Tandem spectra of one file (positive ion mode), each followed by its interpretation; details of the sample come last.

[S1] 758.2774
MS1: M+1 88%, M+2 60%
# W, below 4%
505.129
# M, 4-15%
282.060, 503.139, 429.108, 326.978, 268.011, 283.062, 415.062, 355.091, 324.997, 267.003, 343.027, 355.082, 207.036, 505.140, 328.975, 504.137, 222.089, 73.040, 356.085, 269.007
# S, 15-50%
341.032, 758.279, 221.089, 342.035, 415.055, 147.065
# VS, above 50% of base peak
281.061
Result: Candidate ion formulas, none certain: C41H44NO13+ 0.12. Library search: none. Elutes at 7.1 min. Energy setting: 15.

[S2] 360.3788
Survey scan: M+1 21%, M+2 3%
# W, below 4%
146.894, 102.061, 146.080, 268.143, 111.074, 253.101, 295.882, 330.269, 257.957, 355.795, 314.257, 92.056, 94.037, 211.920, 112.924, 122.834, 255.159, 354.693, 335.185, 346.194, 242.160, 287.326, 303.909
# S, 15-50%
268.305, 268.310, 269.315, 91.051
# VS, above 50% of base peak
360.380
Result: Losses from the precursor: C3H9NO2 to 269.315. Low-mass fragments fit 146.080 C6H12NO3+. No confident formula. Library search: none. Elutes at 7.0 min. Energy setting: 15.

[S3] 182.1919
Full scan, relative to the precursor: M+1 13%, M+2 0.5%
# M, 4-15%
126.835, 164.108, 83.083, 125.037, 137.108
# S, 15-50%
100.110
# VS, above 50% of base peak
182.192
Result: No confident formula. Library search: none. Elutes at 6.9 min. Energy setting: 15.

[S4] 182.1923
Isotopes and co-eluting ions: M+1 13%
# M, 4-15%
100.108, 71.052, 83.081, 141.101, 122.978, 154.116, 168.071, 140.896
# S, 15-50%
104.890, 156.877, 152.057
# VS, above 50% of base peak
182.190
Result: Ion formula C12H24N+; adduct and structure open. A better scan would help confirm this. Some main peaks are unassigned, so the spectrum may be mixed. Elutes at 7.1 min. Energy setting: 15.

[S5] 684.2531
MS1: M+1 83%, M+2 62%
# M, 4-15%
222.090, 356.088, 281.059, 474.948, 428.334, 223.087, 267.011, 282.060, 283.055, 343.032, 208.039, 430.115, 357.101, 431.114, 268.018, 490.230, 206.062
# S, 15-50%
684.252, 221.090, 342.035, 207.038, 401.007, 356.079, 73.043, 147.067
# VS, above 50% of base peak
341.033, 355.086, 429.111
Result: No confident formula. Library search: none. Elutes at 7.0 min. Energy setting: 15.

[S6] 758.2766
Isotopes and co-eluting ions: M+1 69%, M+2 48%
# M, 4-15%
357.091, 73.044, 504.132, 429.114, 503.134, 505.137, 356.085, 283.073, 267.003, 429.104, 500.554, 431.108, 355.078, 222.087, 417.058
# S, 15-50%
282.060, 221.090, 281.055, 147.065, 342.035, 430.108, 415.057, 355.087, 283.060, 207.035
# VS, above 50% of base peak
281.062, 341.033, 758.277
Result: Candidate ion formulas, none certain: C41H44NO13+ 0.09. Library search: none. Elutes at 7.2 min. Energy setting: 15.

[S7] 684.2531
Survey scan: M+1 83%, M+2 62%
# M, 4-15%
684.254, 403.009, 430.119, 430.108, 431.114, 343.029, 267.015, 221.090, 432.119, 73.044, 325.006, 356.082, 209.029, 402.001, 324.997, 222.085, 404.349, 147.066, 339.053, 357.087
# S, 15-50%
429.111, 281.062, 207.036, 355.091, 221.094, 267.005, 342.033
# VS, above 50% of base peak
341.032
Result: No confident formula. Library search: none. Elutes at 7.1 min. Energy setting: 15.

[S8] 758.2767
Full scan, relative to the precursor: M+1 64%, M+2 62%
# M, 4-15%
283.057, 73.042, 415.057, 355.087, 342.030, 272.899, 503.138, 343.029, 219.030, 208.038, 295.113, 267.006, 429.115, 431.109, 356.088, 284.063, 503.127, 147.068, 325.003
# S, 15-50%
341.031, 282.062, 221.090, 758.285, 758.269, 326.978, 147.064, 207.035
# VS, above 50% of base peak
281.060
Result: Candidate ion formulas, none certain: C41H44NO13+ 0.08. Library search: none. Elutes at 6.9 min. Energy setting: 15.

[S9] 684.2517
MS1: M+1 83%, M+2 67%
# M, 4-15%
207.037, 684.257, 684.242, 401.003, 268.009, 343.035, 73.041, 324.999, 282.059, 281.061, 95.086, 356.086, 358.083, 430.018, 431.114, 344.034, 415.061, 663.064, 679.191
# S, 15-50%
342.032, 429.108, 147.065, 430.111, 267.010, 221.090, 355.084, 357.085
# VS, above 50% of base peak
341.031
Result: Low-mass fragments fit 95.086 C7H11+. No confident formula. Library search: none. Elutes at 6.9 min. Energy setting: 15.

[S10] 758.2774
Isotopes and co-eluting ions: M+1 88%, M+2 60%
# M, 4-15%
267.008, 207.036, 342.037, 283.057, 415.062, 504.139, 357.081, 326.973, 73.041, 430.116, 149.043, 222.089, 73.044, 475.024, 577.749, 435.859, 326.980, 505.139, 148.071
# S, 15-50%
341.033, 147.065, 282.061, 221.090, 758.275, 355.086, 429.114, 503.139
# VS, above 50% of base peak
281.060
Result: Low-mass fragments fit 73.041 C2H5N2O+. Candidate ion formulas, none certain: C41H44NO13+ 0.16. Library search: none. Elutes at 7.1 min. Energy setting: 15.

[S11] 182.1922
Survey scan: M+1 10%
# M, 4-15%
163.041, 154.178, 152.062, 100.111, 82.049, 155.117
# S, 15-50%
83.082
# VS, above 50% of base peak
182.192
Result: Ion formula C12H24N+; adduct and structure open. A better scan would help confirm this. Elutes at 7.2 min. Energy setting: 15.

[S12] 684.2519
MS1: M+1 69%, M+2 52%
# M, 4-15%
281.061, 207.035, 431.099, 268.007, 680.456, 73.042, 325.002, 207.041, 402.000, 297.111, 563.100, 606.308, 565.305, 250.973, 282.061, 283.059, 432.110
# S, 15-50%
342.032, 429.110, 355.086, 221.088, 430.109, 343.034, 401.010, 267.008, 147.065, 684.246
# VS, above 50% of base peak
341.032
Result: Candidate ion formulas, none certain: C31H42NO16+ 0.19. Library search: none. Elutes at 7.0 min. Energy setting: 15.

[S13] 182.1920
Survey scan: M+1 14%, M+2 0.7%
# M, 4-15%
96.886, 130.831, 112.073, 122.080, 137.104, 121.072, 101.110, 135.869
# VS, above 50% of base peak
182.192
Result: Best ion formula, uncertain: C12H24N+. A better scan would help confirm this. Elutes at 6.9 min. Energy setting: 15.

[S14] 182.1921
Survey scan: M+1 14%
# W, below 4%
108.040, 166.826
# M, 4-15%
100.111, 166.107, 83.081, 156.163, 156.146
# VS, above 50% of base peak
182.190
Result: Ion formula C12H24N+; adduct and structure open. A better scan would help confirm this. Elutes at 7.2 min. Energy setting: 15.

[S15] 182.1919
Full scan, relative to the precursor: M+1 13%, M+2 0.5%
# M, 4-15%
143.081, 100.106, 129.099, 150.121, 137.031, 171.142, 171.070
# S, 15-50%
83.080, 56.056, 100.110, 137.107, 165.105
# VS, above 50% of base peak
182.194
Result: No confident formula. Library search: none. Elutes at 6.9 min. Energy setting: 15.

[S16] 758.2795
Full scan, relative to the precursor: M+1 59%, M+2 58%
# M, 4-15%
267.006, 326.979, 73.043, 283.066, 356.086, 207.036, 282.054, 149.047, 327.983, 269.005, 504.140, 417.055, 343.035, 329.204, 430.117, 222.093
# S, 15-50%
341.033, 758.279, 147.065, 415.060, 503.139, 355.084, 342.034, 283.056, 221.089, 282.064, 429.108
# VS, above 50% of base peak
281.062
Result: Candidate ion formulas, none certain: C41H44NO13+ 0.13. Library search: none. Elutes at 7.1 min. Energy setting: 15.

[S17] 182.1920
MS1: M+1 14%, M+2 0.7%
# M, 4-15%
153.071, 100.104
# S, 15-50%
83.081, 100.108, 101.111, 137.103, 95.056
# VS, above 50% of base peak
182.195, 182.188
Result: Best ion formula, uncertain: C12H24N+. A better scan would help confirm this. Elutes at 6.9 min. Energy setting: 15.

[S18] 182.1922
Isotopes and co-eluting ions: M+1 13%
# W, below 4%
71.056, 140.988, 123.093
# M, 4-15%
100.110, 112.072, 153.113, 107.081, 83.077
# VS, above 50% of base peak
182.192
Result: Best ion formula, uncertain: C12H24N+. A better scan would help confirm this. Elutes at 7.1 min. Energy setting: 15.

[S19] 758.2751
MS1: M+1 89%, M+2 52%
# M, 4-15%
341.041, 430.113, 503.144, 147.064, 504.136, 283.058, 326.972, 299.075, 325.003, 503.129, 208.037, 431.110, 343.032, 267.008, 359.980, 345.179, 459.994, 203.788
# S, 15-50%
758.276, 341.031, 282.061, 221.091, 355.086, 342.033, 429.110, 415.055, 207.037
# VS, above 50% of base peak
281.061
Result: No confident formula. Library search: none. Elutes at 7.0 min. Energy setting: 15.

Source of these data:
MS platform: Waters SYNAPT G2-S
